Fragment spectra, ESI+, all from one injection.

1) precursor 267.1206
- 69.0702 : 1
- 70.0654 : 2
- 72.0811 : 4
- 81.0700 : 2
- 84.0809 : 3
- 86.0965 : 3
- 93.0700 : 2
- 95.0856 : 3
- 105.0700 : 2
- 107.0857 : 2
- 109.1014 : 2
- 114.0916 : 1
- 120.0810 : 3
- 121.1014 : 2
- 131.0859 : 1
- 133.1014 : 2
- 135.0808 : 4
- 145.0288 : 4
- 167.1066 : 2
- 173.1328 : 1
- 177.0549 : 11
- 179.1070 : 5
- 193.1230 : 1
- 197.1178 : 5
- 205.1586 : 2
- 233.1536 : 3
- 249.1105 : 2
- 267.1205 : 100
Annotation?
Precursor loses H2O to 249.1105. By mass alone: 131.0859 C10H11+, 121.1014 C9H13+, 120.0810 C8H10N+, 114.0916 C6H12NO+, 109.1014 C8H13+, 107.0857 C8H11+, 105.0700 C8H9+, 95.0856 C7H11+, 93.0700 C7H9+, 86.0965 C5H12N+, 84.0809 C5H10N+, 81.0700 C6H9+, 72.0811 C4H10N+, 70.0654 C4H8N+, 69.0702 C5H9+. Elutes at 2.6 min.

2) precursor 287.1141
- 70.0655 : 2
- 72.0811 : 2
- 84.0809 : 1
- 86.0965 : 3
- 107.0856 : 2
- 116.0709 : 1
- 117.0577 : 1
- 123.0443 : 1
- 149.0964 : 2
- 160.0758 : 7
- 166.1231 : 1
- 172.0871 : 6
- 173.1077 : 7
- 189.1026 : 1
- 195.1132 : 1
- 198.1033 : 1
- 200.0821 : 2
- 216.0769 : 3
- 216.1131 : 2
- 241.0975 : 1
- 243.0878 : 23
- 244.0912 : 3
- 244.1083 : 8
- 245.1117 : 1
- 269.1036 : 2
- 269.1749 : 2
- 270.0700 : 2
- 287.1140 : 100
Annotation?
Tentatively 10-(2-hydroxyethyl)-7,8-dimethylbenzo[g]pteridine-2,4-dione, Cc1cc2nc3c(=O)[nH]c(=O)nc-3n(CCO)c2cc1C (C14H14N4O3, [M+H]+). Class: Pteridines and derivatives. Confidence 0.69. Elutes at 2.6 min.
Chance of each structure for C14H14N4O3 [M+H]+: 10-(2-hydroxyethyl)-7,8-dimethylbenzo[g]pteridine-2,4-dione, Cc1cc2nc3c(=O)[nH]c(=O)nc-3n(CCO)c2cc1C (69%) | none of these (31%)
Peaks: 70.0655 C4H8N+ | 72.0811 C4H10N+ | 84.0809 C5H10N+ | 107.0856 C8H11+ loss of C6H4N4O3 | 116.0709 C5H10NO2+ loss of C9H5N3O | 123.0443 C7H7O2+ loss of C7H8N4O | 149.0964 C10H13O+ loss of C4H2N4O2 | 160.0758 C10H10NO+ loss of C4H5N3O2 | 172.0871 C10H10N3+ loss of C4H5NO3 | 173.1077 C11H13N2+ loss of C3H2N2O3 | 189.1026 C11H13N2O+ loss of C3H2N2O2 | 198.1033 C12H12N3+ loss of C2H3NO3 | 200.0821 C11H10N3O+ loss of C3H5NO2 | 216.0769 C11H10N3O2+ loss of C3H5NO | 216.1131 C12H14N3O+ loss of C2HNO2 | 243.0878 C12H11N4O2+ loss of C2H4O | 244.1083 C13H14N3O2+ loss of HNCO | 269.1036 C14H13N4O2+ loss of H2O | 287.1140 C14H15N4O3+ precursor

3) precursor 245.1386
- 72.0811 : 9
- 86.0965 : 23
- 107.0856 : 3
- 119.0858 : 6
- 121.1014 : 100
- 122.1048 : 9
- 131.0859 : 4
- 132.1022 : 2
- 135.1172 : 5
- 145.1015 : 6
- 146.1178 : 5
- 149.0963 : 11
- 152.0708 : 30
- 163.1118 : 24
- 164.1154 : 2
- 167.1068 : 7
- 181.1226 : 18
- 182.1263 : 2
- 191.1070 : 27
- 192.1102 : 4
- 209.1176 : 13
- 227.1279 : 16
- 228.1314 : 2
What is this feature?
Precursor loses H2O to 227.1279, 2 H2O to 209.1176, 3 H2O to 191.1070, CH2O2 + H2O to 181.1226. By mass alone: 121.1014 C9H13+, 86.0965 C5H12N+, 72.0811 C4H10N+. Elutes at 2.6 min.

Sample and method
Sample origin: Homo sapiens
Acquired on: Q Exactive
Preparation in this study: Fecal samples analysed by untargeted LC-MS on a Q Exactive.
Material: feces
Clinical group: inflammatory bowel disease
Study: IBD Stool Samples Metabolomics
